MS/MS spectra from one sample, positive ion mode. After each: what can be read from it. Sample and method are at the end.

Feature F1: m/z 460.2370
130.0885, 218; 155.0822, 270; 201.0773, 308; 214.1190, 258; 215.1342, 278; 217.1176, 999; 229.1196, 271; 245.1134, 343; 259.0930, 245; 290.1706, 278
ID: By mass alone: 155.0822 C7H11N2O2+. Formula: undetermined. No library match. Observed at 2.3 min.

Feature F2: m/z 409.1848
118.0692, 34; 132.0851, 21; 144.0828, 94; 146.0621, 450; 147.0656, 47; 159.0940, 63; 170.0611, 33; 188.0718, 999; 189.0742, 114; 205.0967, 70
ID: C22H25N4O4+; most likely C22H24N4O4 as [M+H]+. No structure assigned. A better scan would help confirm this. Estimated probability 0.88. Observed at 2.2 min.
Peak assignments: 188.0718 C11H10NO2+

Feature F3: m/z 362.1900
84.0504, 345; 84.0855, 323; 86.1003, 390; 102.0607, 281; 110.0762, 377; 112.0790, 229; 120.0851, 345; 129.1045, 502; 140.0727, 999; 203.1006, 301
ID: Composition C15H28N3O7+; not identified further. A better scan would help confirm this. Much of the strong signal is not assigned to this ion. Observed at 2.5 min.

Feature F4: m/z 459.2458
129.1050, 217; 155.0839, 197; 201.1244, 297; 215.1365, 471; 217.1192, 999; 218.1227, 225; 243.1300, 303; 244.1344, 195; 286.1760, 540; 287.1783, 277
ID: Formula: undetermined. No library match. Observed at 2.3 min.

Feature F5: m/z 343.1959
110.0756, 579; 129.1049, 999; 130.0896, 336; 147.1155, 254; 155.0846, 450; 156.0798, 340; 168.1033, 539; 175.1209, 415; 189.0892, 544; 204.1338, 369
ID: Formula: undetermined. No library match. Observed at 2.5 min.

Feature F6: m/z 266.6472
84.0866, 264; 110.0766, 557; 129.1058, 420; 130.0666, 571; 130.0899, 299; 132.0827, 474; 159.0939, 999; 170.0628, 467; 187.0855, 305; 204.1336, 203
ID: Formula: undetermined. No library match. Observed at 2.5 min.

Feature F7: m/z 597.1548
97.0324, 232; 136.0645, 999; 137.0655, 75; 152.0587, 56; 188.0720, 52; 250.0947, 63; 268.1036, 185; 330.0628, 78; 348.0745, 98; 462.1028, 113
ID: [M+H]+ of C20H25N10O10P; a weak lead is Nc1ncnc2c1ncn2C1OC(COP(=O)(O)OC2C(CO)OC(n3cnc4c(N)ncnc43)C2O)C(O)C1O or something close to it. Class: Purine nucleotides. Estimated probability 0.52. Observed at 2.3 min.
Structure candidates for C20H25N10O10P [M+H]+, most likely first: Nc1ncnc2c1ncn2C1OC(COP(=O)(O)OC2C(CO)OC(n3cnc4c(N)ncnc43)C2O)C(O)C1O, p=0.32; Nc1ncnc2c1ncn2C1OC(COP(=O)(O)OC2C(O)C(CO)OC2n2cnc3c(N)ncnc32)C(O)C1O, p=0.10; Nc1ncnc2c1ncn2C1OC(COP(=O)(O)OCC2OC(n3cnc4c(N)ncnc43)C(O)C2O)C(O)C1O, p=0.04; COC1OC(n2cnc3c(N)ncnc32)C(O)C1OP(=O)(O)OCC1OC(n2cnc3c(N)ncnc32)C(O)C1O, p=0.04; something else, p=0.50
Peak assignments: 188.0720 C11H10NO2+; 250.0947 C10H12N5O3+

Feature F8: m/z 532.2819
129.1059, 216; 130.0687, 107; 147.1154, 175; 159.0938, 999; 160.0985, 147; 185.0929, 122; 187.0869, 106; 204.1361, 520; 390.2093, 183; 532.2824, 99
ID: Composition C25H38N7O6+; not identified further. Much of the strong signal is not assigned to this ion. Observed at 2.5 min.

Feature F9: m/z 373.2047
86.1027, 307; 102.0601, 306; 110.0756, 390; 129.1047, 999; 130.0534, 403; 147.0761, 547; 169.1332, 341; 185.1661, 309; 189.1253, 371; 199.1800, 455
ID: Formula: undetermined. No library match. Observed at 2.5 min.

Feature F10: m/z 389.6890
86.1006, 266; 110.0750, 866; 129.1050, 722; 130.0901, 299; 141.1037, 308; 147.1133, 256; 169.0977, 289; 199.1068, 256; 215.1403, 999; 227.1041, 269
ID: By mass alone: 169.0977 C8H13N2O2+, 147.1133 C6H15N2O2+. Formula: undetermined. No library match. Observed at 2.5 min.

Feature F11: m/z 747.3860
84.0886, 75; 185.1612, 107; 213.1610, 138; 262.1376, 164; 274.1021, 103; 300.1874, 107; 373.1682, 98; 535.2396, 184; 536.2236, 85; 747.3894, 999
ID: C31H55N8O13+; most likely C31H54N8O13 as [M+H]+. No structure assigned. A better scan would help confirm this. Estimated probability 0.72. Observed at 1.8 min.
Structure candidates for C31H54N8O13 [M+H]+, most likely first: CC(C)CC(NC(=O)C(N)C(C)C)C(=O)NC(CO)C(=O)NCC(=O)NC(CCC(=O)O)C(=O)NC(CC(=O)O)C(=O)NC(CCCCN)C(=O)O, p=0.28; CCC(C)C(NC(=O)C(N)C(C)C)C(=O)NC(CO)C(=O)NCC(=O)NC(CCC(=O)O)C(=O)NC(CC(=O)O)C(=O)NC(CCCCN)C(=O)O (in silico), p=0.06; CC(C)CC(NC(=O)C(N)C(C)C)C(=O)NC(CO)C(=O)NC(C)C(=O)NC(CC(=O)O)C(=O)NC(CC(=O)O)C(=O)NC(CCCCN)C(=O)O, p=0.03; something else, p=0.63
Peak assignments: 213.1610 C11H21N2O2+; 747.3894 C31H55N8O13+ precursor

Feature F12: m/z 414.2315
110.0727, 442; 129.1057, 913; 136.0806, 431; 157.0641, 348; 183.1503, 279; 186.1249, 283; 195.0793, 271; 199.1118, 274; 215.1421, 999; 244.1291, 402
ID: Ion formula probably C18H32N5O6+. A better scan would help confirm this. Estimated probability 0.60. Observed at 2.5 min.
Peak assignments: 157.0641 C9H7N3+•; 183.1503 C10H19N2O+; 186.1249 C8H16N3O2+; 195.0793 C12H9N3+•; 199.1118 C14H15O+; 215.1421 C13H17N3+•; 244.1291 C10H18N3O4+

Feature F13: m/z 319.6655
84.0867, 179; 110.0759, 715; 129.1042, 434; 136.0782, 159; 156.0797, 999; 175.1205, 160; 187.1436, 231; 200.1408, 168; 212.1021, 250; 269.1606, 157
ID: Formula: undetermined. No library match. Observed at 2.5 min.

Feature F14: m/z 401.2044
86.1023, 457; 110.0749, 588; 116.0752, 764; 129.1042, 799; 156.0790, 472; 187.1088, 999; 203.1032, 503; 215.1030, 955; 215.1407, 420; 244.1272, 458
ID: Formula: undetermined. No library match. Observed at 2.5 min.

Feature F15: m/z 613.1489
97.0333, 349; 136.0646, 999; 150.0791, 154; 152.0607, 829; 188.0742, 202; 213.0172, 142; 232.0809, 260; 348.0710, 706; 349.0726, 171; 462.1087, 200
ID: [M+H]+ of C20H25N10O11P; a weak lead is Nc1nc2c(ncn2C2OC(CO)C(OP(=O)(O)OCC3OC(n4cnc5c(N)ncnc54)C(O)C3O)C2O)c(=O)[nH]1 or something close to it. Class: Purine nucleotides. Estimated probability 0.50. Observed at 2.2 min.
Structure candidates for C20H25N10O11P [M+H]+, most likely first: Nc1nc2c(ncn2C2OC(COP(=O)(O)OC3C(CO)OC(n4cnc5c(N)ncnc54)C3O)C(O)C2O)c(=O)[nH]1, p=0.21; Nc1nc2c(ncn2C2OC(CO)C(OP(=O)(O)OCC3OC(n4cnc5c(N)ncnc54)C(O)C3O)C2O)c(=O)[nH]1, p=0.18; Nc1nc2c(ncn2C2OC(CO)C(O)C2OP(=O)(O)OCC2OC(n3cnc4c(N)ncnc43)C(O)C2O)c(=O)[nH]1, p=0.13; COC1OC(n2cnc3c(N)ncnc32)C(O)C1OP(=O)(O)OCC1OC(n2cnc3c(=O)[nH]c(N)nc32)C(O)C1O, p=0.03; something else, p=0.45
Peak assignments: 462.1087 C19H15N10O3P+•

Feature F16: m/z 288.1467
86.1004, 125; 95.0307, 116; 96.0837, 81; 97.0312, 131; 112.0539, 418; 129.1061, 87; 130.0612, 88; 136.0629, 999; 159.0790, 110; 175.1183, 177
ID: Formula: undetermined. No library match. Observed at 1.8 min.

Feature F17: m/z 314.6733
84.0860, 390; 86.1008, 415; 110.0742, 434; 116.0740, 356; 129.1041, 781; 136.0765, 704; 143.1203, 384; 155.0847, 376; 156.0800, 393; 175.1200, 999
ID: Formula: undetermined. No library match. Observed at 2.4 min.

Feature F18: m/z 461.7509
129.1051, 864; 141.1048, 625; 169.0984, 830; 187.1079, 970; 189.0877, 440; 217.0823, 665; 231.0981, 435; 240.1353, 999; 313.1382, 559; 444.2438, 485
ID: By mass alone: 169.0984 C8H13N2O2+. Formula: undetermined. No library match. Observed at 2.6 min.

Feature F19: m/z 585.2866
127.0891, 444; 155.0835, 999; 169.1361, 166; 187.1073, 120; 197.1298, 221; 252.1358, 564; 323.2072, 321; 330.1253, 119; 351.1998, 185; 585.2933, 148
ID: Ion formula probably C25H41N6O10+. Estimated probability 0.74. Observed at 2.6 min.
Structure candidates for C25H40N6O10 [M+H]+, most likely first: CC(C)C(NC(=O)C1CCCN1C(=O)C1CCCN1C(=O)CN)C(=O)NC(CO)C(=O)NC(CCC(=O)O)C(=O)O (in silico), p=0.18; something else, p=0.82
Peak assignments: 197.1298 C10H17N2O2+; 252.1358 C12H18N3O3+; 323.2072 C15H31O7+; 351.1998 C12H27N6O6+; 585.2933 C25H41N6O10+ precursor

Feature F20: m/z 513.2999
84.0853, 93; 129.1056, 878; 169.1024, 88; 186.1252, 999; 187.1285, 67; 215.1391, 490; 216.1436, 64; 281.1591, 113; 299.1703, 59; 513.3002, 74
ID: C23H41N6O7+; most likely C23H40N6O7 as [M+H]+. No structure assigned. Estimated probability 0.80. Observed at 2.5 min.
Structure candidates for C23H40N6O7 [M+H]+, most likely first: CC(=O)NC(C)C(=O)NCC(=O)NC(CCCCN)C(=O)N1CCCC1C(=O)NC(C(=O)O)C(C)C (in silico), p=0.13; something else, p=0.87
Peak assignments: 169.1024 C13H13+; 186.1252 C8H16N3O2+; 215.1391 C10H19N2O3+; 513.3002 C23H41N6O7+ precursor

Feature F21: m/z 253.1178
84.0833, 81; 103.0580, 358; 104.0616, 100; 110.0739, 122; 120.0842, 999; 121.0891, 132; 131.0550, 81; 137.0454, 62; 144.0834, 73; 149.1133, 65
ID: Ion formula probably C12H17N2O4+. A better scan would help confirm this. Much of the strong signal is not assigned to this ion. Observed at 1.6 min.

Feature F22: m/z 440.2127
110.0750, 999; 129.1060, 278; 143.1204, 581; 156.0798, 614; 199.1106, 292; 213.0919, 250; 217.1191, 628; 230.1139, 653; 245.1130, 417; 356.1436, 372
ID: Formula: undetermined. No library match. Observed at 2.5 min.

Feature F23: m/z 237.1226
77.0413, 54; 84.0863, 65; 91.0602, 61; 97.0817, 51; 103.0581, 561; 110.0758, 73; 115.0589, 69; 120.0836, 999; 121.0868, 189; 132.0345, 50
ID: C12H17N2O3+; most likely C12H16N2O3 as [M+H]+. No structure assigned. Much of the strong signal is not assigned to this ion. Observed at 2.0 min.

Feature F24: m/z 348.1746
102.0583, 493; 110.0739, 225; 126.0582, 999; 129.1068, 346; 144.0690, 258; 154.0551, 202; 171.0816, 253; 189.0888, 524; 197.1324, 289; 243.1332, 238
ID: Composition C14H26N3O7+; not identified further. A better scan would help confirm this. Much of the strong signal is not assigned to this ion. Observed at 2.1 min.

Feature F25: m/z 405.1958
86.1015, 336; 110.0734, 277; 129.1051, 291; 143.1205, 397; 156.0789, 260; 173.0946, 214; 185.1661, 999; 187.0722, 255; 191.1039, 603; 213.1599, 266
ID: Ion formula probably C16H29N4O8+. This spectrum alone may not be enough to confirm it. Estimated probability 0.55. Observed at 2.6 min.
Peak assignments: 173.0946 C10H11N3+•; 185.1661 C10H21N2O+; 187.0722 C7H11N2O4+; 191.1039 C7H15N2O4+; 213.1599 C11H21N2O2+

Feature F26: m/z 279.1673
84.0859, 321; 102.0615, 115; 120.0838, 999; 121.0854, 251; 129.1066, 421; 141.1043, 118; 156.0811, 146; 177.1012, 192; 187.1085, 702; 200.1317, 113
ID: Formula: undetermined. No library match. Observed at 2.1 min.

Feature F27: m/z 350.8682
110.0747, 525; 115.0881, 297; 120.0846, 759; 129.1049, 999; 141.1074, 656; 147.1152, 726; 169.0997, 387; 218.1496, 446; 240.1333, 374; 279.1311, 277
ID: Formula: undetermined. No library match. Observed at 2.4 min.

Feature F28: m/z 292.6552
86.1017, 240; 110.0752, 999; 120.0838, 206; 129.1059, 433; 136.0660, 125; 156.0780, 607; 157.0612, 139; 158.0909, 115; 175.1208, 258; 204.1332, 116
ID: Formula: undetermined. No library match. Observed at 2.5 min.

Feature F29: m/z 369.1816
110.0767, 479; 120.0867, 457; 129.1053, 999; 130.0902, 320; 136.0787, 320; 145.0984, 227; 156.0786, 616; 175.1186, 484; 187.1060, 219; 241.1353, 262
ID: Formula: undetermined. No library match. Observed at 2.6 min.

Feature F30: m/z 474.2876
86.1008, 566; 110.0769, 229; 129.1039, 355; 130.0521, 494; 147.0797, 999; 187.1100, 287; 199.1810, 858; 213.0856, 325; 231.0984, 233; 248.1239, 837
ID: Formula: undetermined. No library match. Observed at 2.5 min.

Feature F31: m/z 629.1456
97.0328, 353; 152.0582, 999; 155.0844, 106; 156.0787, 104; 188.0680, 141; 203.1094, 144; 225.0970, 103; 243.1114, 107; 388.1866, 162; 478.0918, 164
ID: Ion formula probably C20H26N10O12P+. A better scan would help confirm this. Estimated probability 0.72. Observed at 2.3 min.
Structure candidates for C20H25N10O12P [M+H]+, most likely first: Nc1nc2c(ncn2C2OC(COP(=O)(O)OC3C(CO)OC(n4cnc5c(=O)[nH]c(N)nc54)C3O)C(O)C2O)c(=O)[nH]1, p=0.22; Nc1nc2c(ncn2C2OC(COP(=O)(O)OC3C(O)C(CO)OC3n3cnc4c(=O)[nH]c(N)nc43)C(O)C2O)c(=O)[nH]1, p=0.06; Nc1nc2c(ncn2C2OC(COP(=O)(O)OCC3OC(n4cnc5c(=O)[nH]c(N)nc54)C(O)C3O)C(O)C2O)c(=O)[nH]1, p=0.03; Nc1nc2c(ncn2C2OC(C(O)P(=O)(O)OC3C(CO)OC(n4cnc5c(=O)[nH]c(N)nc54)C3O)C(O)C2O)c(=O)[nH]1, p=0.03; something else, p=0.66
Peak assignments: 155.0844 C5H16O3P+; 156.0787 C4H15NO3P+

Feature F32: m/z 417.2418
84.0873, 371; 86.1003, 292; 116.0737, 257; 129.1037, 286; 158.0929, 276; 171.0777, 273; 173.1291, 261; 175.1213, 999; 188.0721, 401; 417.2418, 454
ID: C17H33N6O6+; most likely C17H32N6O6 as [M+H]+. No structure assigned. A better scan would help confirm this. Estimated probability 0.85. Observed at 2.3 min.
Structure candidates for C17H32N6O6 [M+H]+, most likely first: CC(C)CC(NC(=O)CCC(N)C(=O)O)C(=O)NC(CCCN=C(N)N)C(=O)O, p=0.16; glutamylleucylarginine, CC(C)CC(NC(=O)C(N)CCC(=O)O)C(=O)NC(CCCN=C(N)N)C(=O)O, p=0.04; something else, p=0.80
Peak assignments: 158.0929 C6H12N3O2+; 171.0777 C7H11N2O3+; 173.1291 C8H17N2O2+; 188.0721 C11H10NO2+

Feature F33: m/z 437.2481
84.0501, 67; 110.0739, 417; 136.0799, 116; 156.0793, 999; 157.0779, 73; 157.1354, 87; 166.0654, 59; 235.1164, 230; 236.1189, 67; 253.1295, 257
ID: Ion formula probably C20H33N6O5+. A better scan would help confirm this. Estimated probability 0.75. Observed at 2.0 min.
Peak assignments: 166.0654 C12H8N+; 235.1164 C6H15N6O4+; 253.1295 C11H17N4O3+

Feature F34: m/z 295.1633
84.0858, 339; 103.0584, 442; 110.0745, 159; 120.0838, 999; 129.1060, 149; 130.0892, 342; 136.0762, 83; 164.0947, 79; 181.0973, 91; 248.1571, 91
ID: C15H23N2O4+; most likely C15H22N2O4 as [M+H]+. No structure assigned. Much of the strong signal is not assigned to this ion. Observed at 2.5 min.

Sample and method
Species: Mus musculus
MS platform: maXis 4G
Study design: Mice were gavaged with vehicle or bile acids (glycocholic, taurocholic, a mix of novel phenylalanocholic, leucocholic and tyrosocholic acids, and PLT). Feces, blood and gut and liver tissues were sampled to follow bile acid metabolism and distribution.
Material: duodenum
Treatment: glycocholic acid gavage
Extract: methanol-water (7:3)
Dataset: Bile acids gavage experiment
Keywords: bile acids, mice
Accession: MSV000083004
